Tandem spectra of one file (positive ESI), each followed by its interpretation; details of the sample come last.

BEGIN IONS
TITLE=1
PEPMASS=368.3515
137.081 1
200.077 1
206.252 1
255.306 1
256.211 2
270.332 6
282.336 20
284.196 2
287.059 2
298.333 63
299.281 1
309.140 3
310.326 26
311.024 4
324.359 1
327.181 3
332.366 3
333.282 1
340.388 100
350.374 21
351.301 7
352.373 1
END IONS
Ion formula C23H46NO2+; adduct and structure open. A better scan would help confirm this. Some main peaks are unassigned, so the spectrum may be mixed. Eluted at 34.0 min.

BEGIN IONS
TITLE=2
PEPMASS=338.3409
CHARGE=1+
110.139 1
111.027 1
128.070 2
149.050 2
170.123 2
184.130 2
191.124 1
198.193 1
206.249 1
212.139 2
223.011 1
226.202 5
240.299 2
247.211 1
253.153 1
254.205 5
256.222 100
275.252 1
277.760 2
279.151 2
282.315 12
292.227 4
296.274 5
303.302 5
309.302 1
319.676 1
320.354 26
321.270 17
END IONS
Ion formula C22H44NO+; adduct and structure open. A better scan would help confirm this. Eluted at 34.1 min.

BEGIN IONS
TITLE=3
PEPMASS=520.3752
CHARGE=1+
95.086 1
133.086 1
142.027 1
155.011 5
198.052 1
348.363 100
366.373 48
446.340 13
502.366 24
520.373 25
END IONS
Probably LPC O-19:2, C27H54NO6P, as [M+H]+. Confidence 0.81. Eluted at 33.5 min.
Fragment ions: 520.373 C27H55NO6P+ (precursor); 502.366 C27H53NO5P+ (H2O lost); 446.340 C24H49NO4P+ (C3H6O2 lost); 366.373 C24H48NO+; 348.363 C24H46N+; 155.011 C3H8O5P+

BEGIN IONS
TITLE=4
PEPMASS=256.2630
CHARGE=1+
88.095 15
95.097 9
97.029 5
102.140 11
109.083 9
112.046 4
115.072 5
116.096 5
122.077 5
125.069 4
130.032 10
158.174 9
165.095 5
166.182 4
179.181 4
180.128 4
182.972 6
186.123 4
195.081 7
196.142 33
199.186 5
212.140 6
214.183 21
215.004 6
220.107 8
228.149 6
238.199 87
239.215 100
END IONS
Ion formula probably C16H34NO+. Some main peaks are unassigned, so the spectrum may be mixed. Eluted at 33.3 min.

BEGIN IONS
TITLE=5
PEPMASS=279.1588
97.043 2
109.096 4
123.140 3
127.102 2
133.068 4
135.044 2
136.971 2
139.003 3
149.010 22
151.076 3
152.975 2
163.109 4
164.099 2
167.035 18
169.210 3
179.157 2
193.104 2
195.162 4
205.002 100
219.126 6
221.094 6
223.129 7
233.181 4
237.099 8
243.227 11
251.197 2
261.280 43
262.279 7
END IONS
Ion formula C16H23O4+; adduct and structure open. A better scan would help confirm this. Some main peaks are unassigned, so the spectrum may be mixed. Eluted at 34.1 min.

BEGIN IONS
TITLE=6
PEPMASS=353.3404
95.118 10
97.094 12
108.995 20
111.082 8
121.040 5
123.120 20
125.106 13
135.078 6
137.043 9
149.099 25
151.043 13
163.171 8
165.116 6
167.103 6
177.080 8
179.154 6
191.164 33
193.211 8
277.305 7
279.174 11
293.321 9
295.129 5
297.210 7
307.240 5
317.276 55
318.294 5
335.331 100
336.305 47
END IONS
Tentatively the lipid FA 23:1 (C23H44O2, [M+H]+). Some main peaks are unassigned, so the spectrum may be mixed. Eluted at 33.6 min.

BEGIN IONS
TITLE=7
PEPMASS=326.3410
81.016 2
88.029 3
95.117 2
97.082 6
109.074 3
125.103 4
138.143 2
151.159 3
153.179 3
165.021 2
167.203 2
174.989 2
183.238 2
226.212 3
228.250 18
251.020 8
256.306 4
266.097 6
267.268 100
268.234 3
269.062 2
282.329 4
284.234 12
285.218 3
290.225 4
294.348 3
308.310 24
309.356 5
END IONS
Ion formula probably C21H44NO+. Confidence 0.60. Eluted at 33.5 min.
Fragment ions: 267.268 C18H35O+ (C3H9N lost)

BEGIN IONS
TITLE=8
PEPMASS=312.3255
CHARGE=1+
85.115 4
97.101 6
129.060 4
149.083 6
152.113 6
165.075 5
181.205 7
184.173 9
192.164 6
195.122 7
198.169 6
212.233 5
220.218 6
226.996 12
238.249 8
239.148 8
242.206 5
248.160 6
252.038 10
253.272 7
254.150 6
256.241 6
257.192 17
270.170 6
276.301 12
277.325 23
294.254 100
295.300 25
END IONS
Losses from the precursor: NH3 to 295.300. Low-mass fragments fit 97.101 C7H13+. Eluted at 33.9 min.

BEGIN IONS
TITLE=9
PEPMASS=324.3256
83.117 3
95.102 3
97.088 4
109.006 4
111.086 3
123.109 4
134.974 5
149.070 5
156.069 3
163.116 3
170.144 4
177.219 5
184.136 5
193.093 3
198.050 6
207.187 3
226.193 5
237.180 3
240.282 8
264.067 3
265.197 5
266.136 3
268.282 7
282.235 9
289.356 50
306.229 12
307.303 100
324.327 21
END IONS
Ion formula probably C21H42NO+. A better scan would help confirm this. Eluted at 34.1 min.

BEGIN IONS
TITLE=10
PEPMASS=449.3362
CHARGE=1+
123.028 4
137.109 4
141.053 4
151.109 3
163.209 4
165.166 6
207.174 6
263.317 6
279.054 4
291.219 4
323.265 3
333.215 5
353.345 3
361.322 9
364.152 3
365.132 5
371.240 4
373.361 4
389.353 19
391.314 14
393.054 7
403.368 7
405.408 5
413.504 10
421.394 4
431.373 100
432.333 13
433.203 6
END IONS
Ion formula probably C26H45N2O4+. A better scan would help confirm this. Some main peaks are unassigned, so the spectrum may be mixed. Eluted at 33.8 min.

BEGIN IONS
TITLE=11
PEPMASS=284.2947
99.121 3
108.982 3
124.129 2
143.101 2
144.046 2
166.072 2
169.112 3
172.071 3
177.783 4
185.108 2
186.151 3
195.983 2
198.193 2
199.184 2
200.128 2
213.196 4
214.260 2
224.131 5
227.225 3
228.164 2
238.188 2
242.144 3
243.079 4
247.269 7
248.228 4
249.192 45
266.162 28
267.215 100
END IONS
Ion formula probably C18H38NO+. A better scan would help confirm this. Some main peaks are unassigned, so the spectrum may be mixed. Eluted at 33.2 min.

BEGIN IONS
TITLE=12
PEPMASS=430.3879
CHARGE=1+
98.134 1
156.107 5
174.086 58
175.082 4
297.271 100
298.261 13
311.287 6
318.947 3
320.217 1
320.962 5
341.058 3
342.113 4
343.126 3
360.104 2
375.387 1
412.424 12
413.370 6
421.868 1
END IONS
Ion formula C25H52NO4+; adduct and structure open. A better scan would help confirm this. Some main peaks are unassigned, so the spectrum may be mixed. Eluted at 33.3 min.

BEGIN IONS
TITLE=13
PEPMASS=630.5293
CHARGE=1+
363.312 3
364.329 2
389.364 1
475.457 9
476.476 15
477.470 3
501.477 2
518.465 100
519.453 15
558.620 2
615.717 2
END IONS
Reads as inorganic or metal-containing ion. A better scan would help confirm this. Confidence 0.78. Eluted at 33.2 min.

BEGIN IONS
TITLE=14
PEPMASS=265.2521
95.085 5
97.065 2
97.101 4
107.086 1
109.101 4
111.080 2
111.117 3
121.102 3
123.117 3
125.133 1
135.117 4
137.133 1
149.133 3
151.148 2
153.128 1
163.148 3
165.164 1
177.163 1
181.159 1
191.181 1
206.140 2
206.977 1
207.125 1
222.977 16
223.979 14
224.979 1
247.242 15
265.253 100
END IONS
Ion formula C18H33O+; adduct and structure open. Likely class: Fatty Acyls. Confidence 1.00. Eluted at 33.2 min.
Fragment ions: 265.253 C18H33O+ (precursor); 247.242 C18H31+ (H2O lost); 181.159 C12H21O+ (C6H12 lost); 165.164 C12H21+; 163.148 C12H19+; 153.128 C10H17O+; 151.148 C11H19+; 149.133 C11H17+; 137.133 C10H17+; 135.117 C10H15+; 123.117 C9H15+; 121.102 C9H13+; 111.117 C8H15+; 111.080 C7H11O+; 109.101 C8H13+; 107.086 C8H11+; 97.101 C7H13+; 97.065 C6H9O+; 95.085 C7H11+

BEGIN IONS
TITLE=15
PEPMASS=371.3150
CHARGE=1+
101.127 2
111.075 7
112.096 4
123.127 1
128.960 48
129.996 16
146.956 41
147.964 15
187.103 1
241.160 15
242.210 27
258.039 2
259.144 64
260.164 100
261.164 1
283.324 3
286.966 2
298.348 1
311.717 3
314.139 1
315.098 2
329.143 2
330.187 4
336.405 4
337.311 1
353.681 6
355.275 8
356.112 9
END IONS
Ion formula C22H43O4+; adduct and structure open. A better scan would help confirm this. Some main peaks are unassigned, so the spectrum may be mixed. Eluted at 33.7 min.

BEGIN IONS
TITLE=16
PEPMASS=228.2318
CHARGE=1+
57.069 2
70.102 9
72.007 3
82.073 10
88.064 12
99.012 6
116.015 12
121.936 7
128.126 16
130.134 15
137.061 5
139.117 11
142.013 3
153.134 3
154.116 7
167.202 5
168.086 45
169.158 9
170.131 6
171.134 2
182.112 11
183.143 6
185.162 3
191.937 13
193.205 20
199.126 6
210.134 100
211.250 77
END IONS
Ion formula probably C14H30NO+. A better scan would help confirm this. Some main peaks are unassigned, so the spectrum may be mixed. Eluted at 33.7 min.

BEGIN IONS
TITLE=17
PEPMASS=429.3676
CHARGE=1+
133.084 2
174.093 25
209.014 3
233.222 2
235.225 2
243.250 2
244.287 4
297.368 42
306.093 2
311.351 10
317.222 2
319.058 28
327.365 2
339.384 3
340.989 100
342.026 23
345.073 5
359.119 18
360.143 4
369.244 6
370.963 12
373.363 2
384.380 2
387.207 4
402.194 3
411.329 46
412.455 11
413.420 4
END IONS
Reads as siloxane background ion. A better scan would help confirm this. Confidence 0.93. Eluted at 33.8 min.

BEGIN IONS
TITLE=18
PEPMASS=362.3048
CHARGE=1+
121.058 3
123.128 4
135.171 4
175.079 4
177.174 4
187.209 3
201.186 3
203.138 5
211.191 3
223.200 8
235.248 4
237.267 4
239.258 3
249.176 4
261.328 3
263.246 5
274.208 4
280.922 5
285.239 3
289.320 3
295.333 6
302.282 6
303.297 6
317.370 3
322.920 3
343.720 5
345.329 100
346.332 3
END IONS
Ion formula probably C23H40NO2+. Some main peaks are unassigned, so the spectrum may be mixed. Eluted at 34.2 min.

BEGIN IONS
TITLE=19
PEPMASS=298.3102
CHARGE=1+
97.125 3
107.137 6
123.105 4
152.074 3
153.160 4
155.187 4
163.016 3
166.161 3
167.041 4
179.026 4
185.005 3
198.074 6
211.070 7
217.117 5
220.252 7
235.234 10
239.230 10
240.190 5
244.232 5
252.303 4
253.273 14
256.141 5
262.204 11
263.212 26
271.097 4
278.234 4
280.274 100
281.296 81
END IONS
Ion formula probably C19H40NO+. Eluted at 34.1 min.

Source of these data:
Organism: Homo sapiens
Instrument: LTQ Orbitrap Velos
Study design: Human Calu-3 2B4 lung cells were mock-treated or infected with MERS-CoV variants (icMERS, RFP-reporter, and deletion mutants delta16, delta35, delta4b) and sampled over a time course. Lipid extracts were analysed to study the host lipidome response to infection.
Time: 7 hours
Method: lipidomics, positive mode
Treatment: MERS-CoV delta16 mutant infection
Material: Calu-3 2B4 cells
Title: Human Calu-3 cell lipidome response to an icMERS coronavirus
